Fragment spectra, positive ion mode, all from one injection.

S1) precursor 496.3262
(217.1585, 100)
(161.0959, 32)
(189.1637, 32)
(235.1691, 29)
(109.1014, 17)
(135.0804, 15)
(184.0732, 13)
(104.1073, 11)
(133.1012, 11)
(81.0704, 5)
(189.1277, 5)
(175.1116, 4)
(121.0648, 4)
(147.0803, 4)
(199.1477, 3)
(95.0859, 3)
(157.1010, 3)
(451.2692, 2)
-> C27H46NO7+; most likely C27H42O7 as [M+NH4]+. No structure assigned. Estimated probability 0.79. RT 7.3 min.
Peaks:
81.0704 = C6H9+
109.1014 = C8H13+
133.1012 = C10H13+
135.0804 = C9H11O+
161.0959 = C11H13O+
175.1116 = C12H15O+
184.0732 = C9H12O4+•
189.1277 = C13H17O+
189.1637 = C14H21+
217.1585 = C15H21O+
235.1691 = C15H23O2+

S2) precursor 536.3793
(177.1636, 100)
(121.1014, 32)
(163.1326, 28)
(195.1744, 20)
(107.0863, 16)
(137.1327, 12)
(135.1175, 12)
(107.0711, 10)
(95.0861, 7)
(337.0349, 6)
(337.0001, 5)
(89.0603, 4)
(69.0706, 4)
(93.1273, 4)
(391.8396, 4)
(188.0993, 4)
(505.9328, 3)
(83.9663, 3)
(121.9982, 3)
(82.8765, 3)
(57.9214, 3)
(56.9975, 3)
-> Tentative formulas, best first: C27H54NO9+ (score 0.73, explains 72%). Under C27H54NO9+: fragment formulas: 195.1744 C13H23O+, 177.1636 C13H21+, 163.1326 C8H19O3+, 137.1327 C10H17+, 135.1175 C10H15+, 121.1014 C9H13+, 107.0863 C8H11+, 107.0711 C4H11O3+, 95.0861 C7H11+, 89.0603 C4H9O2+. RT 6.9 min.

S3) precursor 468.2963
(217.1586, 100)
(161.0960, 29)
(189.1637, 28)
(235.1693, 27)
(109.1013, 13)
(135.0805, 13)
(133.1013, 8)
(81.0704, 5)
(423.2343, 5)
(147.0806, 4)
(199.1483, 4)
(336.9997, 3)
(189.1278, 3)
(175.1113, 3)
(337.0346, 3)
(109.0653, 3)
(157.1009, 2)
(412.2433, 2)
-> C25H42NO7+; most likely C25H38O7 as [M+NH4]+. No structure assigned. Class: Prenol lipids. Estimated probability 0.85. RT 6.2 min.
Peaks:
81.0704 = C6H9+
109.1013 = C8H13+
133.1013 = C10H13+
135.0805 = C9H11O+
147.0806 = C10H11O+
161.0960 = C11H13O+
189.1637 = C14H21+
217.1586 = C15H21O+
235.1693 = C15H23O2+

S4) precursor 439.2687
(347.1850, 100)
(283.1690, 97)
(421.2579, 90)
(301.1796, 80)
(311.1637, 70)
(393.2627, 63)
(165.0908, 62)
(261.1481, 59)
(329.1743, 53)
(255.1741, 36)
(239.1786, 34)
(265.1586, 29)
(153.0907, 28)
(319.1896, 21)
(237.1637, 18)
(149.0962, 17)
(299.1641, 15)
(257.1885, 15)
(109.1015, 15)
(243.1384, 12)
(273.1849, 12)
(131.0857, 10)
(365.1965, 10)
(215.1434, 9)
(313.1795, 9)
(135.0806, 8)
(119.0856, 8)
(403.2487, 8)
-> C24H39O7+; most likely C24H38O7 as [M+H]+. No structure assigned. Much of the strong signal is not assigned to this ion. RT 7.1 min.

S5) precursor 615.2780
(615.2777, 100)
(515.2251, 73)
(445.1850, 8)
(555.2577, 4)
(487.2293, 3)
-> Best ion formula, uncertain: C31H44NaO11+. Estimated probability 0.80. RT 6.1 min.
Peaks:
487.2293 = C25H36NaO8+
515.2251 = C26H36NaO9+
555.2577 = C29H40NaO9+ loss of C2H4O2
615.2777 = precursor

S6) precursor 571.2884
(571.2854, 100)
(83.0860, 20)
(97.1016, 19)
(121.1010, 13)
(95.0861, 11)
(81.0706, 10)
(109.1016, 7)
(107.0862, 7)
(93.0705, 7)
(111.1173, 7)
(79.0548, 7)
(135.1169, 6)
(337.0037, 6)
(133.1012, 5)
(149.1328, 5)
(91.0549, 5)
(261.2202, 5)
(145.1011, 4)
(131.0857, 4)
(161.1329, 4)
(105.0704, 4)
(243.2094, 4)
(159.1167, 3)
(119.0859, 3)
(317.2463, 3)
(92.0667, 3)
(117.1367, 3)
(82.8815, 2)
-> Low-mass fragments fit 161.1329 C12H17+, 159.1167 C12H15+, 149.1328 C11H17+, 145.1011 C11H13+, 135.1169 C10H15+, 133.1012 C10H13+, 131.0857 C10H11+, 121.1010 C9H13+, 119.0859 C9H11+, 111.1173 C8H15+, 109.1016 C8H13+, 107.0862 C8H11+, 105.0704 C8H9+, 97.1016 C7H13+, 95.0861 C7H11+, 93.0705 C7H9+, 91.0549 C7H7+, 83.0860 C6H11+, 81.0706 C6H9+, 79.0548 C6H7+. Commonly read as 91.0549 (benzyl or tropylium), though other structures fit. Tentative formulas, best first: C25H48O12P+ (score 0.46, explains 92%); C30H44NaO9+ (score 0.20, explains 96%). RT 6.5 min.

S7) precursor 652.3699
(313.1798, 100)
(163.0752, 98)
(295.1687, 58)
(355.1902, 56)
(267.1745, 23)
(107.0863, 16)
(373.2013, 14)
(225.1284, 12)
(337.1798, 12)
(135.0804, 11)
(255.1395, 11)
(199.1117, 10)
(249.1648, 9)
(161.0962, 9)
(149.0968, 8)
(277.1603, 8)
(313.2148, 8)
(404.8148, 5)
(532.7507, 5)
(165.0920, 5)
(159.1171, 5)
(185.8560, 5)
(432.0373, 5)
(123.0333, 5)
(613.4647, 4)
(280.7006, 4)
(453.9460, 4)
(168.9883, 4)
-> C34H54NO11+; most likely C34H50O11 as [M+NH4]+. No structure assigned. Estimated probability 0.75. RT 6.6 min.
Peaks:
107.0863 = C8H11+
135.0804 = C9H11O+
149.0968 = C10H13O+
159.1171 = C12H15+
161.0962 = C11H13O+
163.0752 = C10H11O2+
165.0920 = C10H13O2+
199.1117 = C14H15O+
225.1284 = C16H17O+
249.1648 = C19H21+
255.1395 = C17H19O2+
267.1745 = C19H23O+
277.1603 = C20H21O+
295.1687 = C20H23O2+
313.1798 = C20H25O3+
337.1798 = C22H25O3+
355.1902 = C22H27O4+
373.2013 = C22H29O5+

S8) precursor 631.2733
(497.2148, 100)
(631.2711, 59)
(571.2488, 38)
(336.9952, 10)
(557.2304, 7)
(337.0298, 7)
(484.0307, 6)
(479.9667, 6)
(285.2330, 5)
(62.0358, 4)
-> Best ion formula, uncertain: C31H44NaO12+. Estimated probability 0.57. RT 6.3 min.
Peaks:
497.2148 = C26H34NaO8+
631.2711 = precursor

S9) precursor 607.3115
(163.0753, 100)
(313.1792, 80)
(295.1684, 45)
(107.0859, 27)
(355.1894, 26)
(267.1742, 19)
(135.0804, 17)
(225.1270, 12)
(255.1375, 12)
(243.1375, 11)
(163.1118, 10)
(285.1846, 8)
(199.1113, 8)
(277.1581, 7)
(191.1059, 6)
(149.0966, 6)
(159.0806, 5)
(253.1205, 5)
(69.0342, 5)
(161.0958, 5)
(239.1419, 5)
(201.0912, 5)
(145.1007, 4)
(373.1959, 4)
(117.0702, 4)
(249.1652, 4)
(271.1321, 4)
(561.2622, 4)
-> Best ion formula, uncertain: C32H47O11+. Estimated probability 0.84. RT 6.6 min.
Peaks:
69.0342 = C4H5O+
107.0859 = C8H11+
117.0702 = C9H9+
135.0804 = C9H11O+
145.1007 = C11H13+
149.0966 = C10H13O+
159.0806 = C11H11O+
161.0958 = C11H13O+
163.0753 = C10H11O2+
163.1118 = C11H15O+
199.1113 = C14H15O+
201.0912 = C13H13O2+
225.1270 = C16H17O+
243.1375 = C16H19O2+
255.1375 = C17H19O2+
267.1742 = C19H23O+
277.1581 = C20H21O+
285.1846 = C19H25O2+
313.1792 = C20H25O3+

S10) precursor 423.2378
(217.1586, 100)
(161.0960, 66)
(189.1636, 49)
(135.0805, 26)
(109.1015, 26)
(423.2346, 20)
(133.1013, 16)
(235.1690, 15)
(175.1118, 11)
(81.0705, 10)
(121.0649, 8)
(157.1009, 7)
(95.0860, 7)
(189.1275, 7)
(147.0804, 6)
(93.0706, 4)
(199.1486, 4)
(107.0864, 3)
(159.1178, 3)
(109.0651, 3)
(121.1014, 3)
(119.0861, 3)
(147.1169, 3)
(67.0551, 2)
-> C23H35O7+; most likely C23H34O7 as [M+H]+. No structure assigned. Estimated probability 0.75. RT 6.2 min.
Peaks:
81.0705 = C6H9+
95.0860 = C7H11+
109.1015 = C8H13+
121.0649 = C8H9O+
133.1013 = C10H13+
135.0805 = C9H11O+
147.0804 = C10H11O+
157.1009 = C12H13+
161.0960 = C11H13O+
175.1118 = C12H15O+
189.1275 = C13H17O+
189.1636 = C14H21+
217.1586 = C15H21O+
235.1690 = C15H23O2+
423.2346 = precursor

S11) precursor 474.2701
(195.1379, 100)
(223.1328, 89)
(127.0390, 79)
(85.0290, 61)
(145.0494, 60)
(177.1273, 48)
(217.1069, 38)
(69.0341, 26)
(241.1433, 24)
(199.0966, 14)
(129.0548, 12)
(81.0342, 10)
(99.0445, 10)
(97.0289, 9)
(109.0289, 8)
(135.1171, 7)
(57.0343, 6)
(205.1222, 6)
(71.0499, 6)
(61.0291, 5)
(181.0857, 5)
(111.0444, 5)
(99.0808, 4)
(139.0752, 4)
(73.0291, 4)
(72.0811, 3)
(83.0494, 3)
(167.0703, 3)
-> Best ion formula, uncertain: C23H40NO9+. Estimated probability 0.61. RT 6.5 min.
Peaks:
57.0343 = C3H5O+
61.0291 = C2H5O2+
69.0341 = C4H5O+
71.0499 = C4H7O+
81.0342 = C5H5O+
85.0290 = C4H5O2+
97.0289 = C5H5O2+
99.0445 = C5H7O2+
99.0808 = C6H11O+
109.0289 = C6H5O2+
111.0444 = C6H7O2+
129.0548 = C6H9O3+
135.1171 = C10H15+
145.0494 = C6H9O4+
177.1273 = C12H17O+
181.0857 = C10H13O3+
195.1379 = C12H19O2+
199.0966 = C10H15O4+
205.1222 = C13H17O2+
217.1069 = C10H17O5+
223.1328 = C13H19O3+
241.1433 = C13H21O4+

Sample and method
Organism: Euphorbia tirucalli
Instrument: Orbitrap Fusion
Study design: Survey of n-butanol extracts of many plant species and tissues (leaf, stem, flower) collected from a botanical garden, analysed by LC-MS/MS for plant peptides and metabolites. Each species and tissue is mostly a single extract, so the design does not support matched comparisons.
Material: leaf
Setting: botanical garden, adult live plants
Project: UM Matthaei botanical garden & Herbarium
Tags: Plant peptides
